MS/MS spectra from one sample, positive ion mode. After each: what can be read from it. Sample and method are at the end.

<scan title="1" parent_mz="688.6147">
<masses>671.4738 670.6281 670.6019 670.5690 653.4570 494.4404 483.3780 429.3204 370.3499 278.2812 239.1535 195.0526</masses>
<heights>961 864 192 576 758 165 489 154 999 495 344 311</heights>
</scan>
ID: Best ion formula, uncertain: C42H83NNaO4+. Another ion of the same compound would help confirm this. RT = 8.8 min

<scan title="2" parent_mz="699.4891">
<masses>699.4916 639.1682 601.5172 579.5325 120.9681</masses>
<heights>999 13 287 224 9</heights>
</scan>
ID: Ion C37H73NaO8P+, likely [M+Na]+ of C37H73O8P; structure open. Class: Glycerophospholipids. A better scan would help confirm this. RT = 13.5 min.
Fragment ions: 699.4916: precursor; 601.5172: C37H70NaO4+ loss of H3PO4; 579.5325: C35H72NaO4+ loss of C2HO4P

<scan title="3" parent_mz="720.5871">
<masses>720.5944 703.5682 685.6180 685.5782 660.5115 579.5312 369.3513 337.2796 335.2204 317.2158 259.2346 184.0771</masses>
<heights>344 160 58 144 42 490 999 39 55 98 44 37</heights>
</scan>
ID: Tentatively CCCCCC(O)C=CC1C(=O)C=CC1CC=CCCCC(=O)OC1CCC2(C)C(=CCC3C2CCC2(C)C(C(C)CCCC(C)C)CCC32)C1 or a related isomer (C47H74O4, [M+NH4]+). Class: Steroids and steroid derivatives. RT = 9.1 min.
Ranked candidates for C47H74O4 [M+NH4]+: CCCCCC(O)C=CC1C(=O)C=CC1CC=CCCCC(=O)OC1CCC2(C)C(=CCC3C2CCC2(C)C(C(C)CCCC(C)C)CCC32)C1 0.40; none of these 0.60
Fragment ions: 720.5944: precursor; 703.5682: C47H75O4+ loss of NH3; 685.5782: C47H75NO2+•; 369.3513: C27H45+

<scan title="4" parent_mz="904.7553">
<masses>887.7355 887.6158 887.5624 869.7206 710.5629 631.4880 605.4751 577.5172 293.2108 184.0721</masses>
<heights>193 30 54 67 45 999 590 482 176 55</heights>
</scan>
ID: The ion is C55H102NO8+. RT = 9.0 min

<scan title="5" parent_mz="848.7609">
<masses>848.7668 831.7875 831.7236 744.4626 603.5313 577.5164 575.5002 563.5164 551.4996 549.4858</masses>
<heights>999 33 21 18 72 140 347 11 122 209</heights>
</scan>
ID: Best ion formula, uncertain: C53H100NO6+. The selected precursor is its M+2 isotope peak. RT = 11.9 min

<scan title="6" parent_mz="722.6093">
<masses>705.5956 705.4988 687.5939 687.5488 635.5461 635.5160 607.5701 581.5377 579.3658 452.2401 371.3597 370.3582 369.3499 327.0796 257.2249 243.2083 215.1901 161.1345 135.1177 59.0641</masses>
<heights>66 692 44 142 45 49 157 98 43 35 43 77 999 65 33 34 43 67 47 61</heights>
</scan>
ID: Best ion formula, uncertain: C47H80NO4+. A better scan would help confirm this. RT = 8.8 min

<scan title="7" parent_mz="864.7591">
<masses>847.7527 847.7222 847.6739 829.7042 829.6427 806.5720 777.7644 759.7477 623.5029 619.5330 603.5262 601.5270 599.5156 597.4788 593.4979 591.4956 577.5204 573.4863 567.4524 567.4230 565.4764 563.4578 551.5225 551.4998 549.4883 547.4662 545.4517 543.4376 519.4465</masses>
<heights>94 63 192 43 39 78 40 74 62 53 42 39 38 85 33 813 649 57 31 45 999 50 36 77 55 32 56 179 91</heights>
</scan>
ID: The ion is C53H102NO7+. A better scan would help confirm this. RT = 9.6 min

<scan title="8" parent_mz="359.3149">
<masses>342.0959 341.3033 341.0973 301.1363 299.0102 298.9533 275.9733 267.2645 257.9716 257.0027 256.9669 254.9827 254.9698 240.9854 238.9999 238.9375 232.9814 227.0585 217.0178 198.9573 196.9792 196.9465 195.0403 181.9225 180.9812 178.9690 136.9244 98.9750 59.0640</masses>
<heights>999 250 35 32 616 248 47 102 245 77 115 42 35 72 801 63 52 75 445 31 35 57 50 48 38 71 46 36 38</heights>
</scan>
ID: The ion is C21H43O4+. RT = 15.9 min

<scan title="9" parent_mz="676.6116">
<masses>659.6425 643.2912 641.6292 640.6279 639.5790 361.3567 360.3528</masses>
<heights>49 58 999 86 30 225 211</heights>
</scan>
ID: Reads as inorganic or metal-containing ion. RT = 9.3 min

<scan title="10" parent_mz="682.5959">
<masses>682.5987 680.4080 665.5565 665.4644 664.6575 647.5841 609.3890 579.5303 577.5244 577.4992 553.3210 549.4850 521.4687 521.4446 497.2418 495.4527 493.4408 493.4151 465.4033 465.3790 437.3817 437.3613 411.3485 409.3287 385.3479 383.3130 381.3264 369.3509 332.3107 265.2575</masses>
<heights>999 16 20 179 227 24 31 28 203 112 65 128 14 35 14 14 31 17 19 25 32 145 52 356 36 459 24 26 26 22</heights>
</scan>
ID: The ion is C41H80NO6+. A better scan would help confirm this. RT = 8.9 min

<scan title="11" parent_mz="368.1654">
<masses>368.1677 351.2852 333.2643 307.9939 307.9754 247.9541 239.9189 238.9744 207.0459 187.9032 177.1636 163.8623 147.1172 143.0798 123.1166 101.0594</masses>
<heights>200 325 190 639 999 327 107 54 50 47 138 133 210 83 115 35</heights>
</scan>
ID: Low-mass fragments fit 147.1172 C11H15+, 123.1166 C9H15+. RT = 11.0 min

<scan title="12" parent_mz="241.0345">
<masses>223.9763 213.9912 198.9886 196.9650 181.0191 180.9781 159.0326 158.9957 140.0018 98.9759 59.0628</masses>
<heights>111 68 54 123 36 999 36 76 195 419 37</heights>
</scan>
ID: Reads as metal adduct ion. RT = 13.8 min

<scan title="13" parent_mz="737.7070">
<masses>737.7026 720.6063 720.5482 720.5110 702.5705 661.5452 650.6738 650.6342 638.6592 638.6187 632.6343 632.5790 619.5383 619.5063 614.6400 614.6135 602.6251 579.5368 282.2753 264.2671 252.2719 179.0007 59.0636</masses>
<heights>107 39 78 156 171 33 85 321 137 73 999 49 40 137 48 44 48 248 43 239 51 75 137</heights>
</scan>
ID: Candidate ion formulas, none certain: C46H93N2O4+, score 0.14. RT = 9.0 min

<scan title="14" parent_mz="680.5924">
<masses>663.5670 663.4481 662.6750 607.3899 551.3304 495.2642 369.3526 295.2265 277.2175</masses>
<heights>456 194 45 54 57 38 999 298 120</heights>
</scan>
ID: Tentatively CCCc1oc(CCCCCCCCC(=O)OC2CCC3(C)C(=CCC4C3CCC3(C)C(C(C)CCCC(C)C)CCC43)C2)c(C)c1C or a related isomer (C45H74O3, [M+NH4]+). Class: Steroids and steroid derivatives. RT = 9.5 min.
Ranked candidates for C45H74O3 [M+NH4]+: CCCCCc1oc(CCCCCCC(=O)OC2CCC3(C)C(=CCC4C3CCC3(C)C(C(C)CCCC(C)C)CCC43)C2)c(C)c1C 0.14; CCCc1oc(CCCCCCCCC(=O)OC2CCC3(C)C(=CCC4C3CCC3(C)C(C(C)CCCC(C)C)CCC43)C2)c(C)c1C 0.10; none of these 0.76
Fragment ions: 369.3526: C27H45+; 295.2265: C18H31O3+; 277.2175: C18H29O2+

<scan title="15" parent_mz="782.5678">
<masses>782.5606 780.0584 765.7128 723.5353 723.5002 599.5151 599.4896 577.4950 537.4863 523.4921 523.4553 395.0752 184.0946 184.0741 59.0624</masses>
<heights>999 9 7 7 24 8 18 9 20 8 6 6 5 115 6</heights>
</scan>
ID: Losses from the precursor: C3H9N to 723.5002. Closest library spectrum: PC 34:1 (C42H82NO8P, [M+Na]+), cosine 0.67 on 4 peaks; too weak to name it. RT = 9.8 min

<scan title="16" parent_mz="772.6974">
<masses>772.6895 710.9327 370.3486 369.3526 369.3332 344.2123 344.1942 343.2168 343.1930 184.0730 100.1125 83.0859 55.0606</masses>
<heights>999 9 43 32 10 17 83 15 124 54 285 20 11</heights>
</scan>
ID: Low-mass fragments fit 100.1125 C6H14N+, 83.0859 C6H11+. RT = 10.6 min

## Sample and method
Organism: Homo sapiens
Method: positive mode QTOF
Clinical group: healthy control
Material: fasted plasma
Title: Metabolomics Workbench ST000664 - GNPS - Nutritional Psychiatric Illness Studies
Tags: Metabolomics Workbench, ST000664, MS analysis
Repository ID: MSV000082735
